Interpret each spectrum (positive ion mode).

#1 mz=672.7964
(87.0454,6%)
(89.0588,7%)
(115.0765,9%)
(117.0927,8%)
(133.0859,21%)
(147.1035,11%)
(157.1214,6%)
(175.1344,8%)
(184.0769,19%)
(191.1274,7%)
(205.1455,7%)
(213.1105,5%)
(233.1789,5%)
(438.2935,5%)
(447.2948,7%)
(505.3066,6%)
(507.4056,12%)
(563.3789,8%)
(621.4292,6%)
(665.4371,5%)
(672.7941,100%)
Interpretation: By mass alone: 115.0765 C6H11O2+, 87.0454 C4H7O2+. Elutes at 10.9 min.

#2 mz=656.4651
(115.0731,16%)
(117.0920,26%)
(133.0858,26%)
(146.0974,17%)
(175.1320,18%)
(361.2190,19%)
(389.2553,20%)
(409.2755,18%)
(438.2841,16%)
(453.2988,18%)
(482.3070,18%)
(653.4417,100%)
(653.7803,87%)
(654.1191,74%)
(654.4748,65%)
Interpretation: By mass alone: 146.0974 C10H12N+, 117.0920 C6H13O2+. Elutes at 11.0 min.

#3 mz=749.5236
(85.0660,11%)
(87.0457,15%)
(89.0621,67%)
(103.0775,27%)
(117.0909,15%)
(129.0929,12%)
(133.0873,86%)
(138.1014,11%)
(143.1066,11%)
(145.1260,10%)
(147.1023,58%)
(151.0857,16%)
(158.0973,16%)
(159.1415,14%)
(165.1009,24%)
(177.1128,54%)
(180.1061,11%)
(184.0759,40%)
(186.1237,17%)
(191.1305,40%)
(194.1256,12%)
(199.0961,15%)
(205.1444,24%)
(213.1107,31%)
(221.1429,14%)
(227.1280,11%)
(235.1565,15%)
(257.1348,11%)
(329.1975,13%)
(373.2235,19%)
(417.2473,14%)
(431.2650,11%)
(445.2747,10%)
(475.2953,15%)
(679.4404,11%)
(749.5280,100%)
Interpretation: By mass alone: 158.0973 C11H12N+, 85.0660 C5H9O+. Elutes at 10.8 min.

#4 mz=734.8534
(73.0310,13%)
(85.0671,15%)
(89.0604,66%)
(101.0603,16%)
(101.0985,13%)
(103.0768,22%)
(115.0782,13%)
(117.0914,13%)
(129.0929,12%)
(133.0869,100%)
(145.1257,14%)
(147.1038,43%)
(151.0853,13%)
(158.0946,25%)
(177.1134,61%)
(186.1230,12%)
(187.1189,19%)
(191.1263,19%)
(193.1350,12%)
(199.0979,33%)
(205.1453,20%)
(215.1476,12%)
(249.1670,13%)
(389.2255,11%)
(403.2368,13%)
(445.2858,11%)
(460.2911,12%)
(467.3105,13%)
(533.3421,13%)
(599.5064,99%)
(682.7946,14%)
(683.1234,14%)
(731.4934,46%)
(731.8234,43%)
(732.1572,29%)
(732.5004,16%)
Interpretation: By mass alone: 103.0768 C5H11O2+, 89.0604 C4H9O2+. Elutes at 11.0 min.

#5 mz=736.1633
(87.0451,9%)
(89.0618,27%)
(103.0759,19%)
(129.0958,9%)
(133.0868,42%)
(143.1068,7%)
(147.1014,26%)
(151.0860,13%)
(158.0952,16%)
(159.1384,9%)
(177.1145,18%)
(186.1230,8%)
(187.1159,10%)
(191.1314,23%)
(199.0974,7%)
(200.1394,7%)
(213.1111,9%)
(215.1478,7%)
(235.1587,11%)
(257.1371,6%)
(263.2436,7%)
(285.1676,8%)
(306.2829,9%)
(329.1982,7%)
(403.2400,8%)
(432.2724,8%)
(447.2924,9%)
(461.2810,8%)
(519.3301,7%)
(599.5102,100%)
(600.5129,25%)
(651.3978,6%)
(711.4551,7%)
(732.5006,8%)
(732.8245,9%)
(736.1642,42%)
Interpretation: By mass alone: 87.0451 C4H7O2+. Elutes at 11.0 min.

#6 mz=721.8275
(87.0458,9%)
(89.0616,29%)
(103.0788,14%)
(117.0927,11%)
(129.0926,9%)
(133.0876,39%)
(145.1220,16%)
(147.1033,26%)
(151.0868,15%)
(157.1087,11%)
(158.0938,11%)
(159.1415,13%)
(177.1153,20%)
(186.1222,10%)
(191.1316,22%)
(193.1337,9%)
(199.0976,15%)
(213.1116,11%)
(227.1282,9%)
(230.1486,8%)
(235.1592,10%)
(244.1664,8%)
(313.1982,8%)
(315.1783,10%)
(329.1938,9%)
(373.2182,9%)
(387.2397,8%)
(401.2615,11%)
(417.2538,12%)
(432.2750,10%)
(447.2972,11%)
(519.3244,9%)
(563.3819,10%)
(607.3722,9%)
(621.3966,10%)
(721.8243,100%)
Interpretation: By mass alone: 157.1087 C6H13N4O+. Elutes at 11.0 min.

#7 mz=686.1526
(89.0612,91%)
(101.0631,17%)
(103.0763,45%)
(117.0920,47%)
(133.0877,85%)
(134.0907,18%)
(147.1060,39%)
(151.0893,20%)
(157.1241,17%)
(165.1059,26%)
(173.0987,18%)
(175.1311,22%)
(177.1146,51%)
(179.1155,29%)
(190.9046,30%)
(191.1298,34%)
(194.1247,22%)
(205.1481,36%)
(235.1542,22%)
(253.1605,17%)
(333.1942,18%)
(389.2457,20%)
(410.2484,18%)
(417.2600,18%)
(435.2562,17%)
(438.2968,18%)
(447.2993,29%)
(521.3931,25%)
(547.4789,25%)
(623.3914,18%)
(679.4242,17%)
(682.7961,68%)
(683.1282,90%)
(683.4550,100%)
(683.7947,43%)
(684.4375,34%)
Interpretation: By mass alone: 117.0920 C6H13O2+, 103.0763 C5H11O2+. Elutes at 10.8 min.

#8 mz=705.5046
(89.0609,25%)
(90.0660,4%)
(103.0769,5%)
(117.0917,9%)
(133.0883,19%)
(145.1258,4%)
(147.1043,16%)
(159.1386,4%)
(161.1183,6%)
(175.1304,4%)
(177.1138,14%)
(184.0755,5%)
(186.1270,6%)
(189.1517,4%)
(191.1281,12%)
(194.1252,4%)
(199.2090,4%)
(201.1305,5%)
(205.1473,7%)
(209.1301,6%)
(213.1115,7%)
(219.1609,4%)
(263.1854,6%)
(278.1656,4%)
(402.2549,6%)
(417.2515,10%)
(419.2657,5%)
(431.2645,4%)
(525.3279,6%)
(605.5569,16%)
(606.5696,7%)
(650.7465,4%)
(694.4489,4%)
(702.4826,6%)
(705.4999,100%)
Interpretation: By mass alone: 161.1183 C8H17O3+, 117.0917 C6H13O2+, 89.0609 C4H9O2+. Elutes at 11.0 min.

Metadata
Source given for the study: food metagenome
Mass spectrometer: maXis
Study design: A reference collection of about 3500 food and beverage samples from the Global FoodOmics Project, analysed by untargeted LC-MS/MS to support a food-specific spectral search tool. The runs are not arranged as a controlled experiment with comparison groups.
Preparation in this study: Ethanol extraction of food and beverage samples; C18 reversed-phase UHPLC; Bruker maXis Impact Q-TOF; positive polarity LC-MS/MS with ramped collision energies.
Material: food and beverage
Method: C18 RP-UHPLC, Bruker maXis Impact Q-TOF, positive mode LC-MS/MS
Extract: ethanol
Data set: Global Foodomics dataset 3500
MassIVE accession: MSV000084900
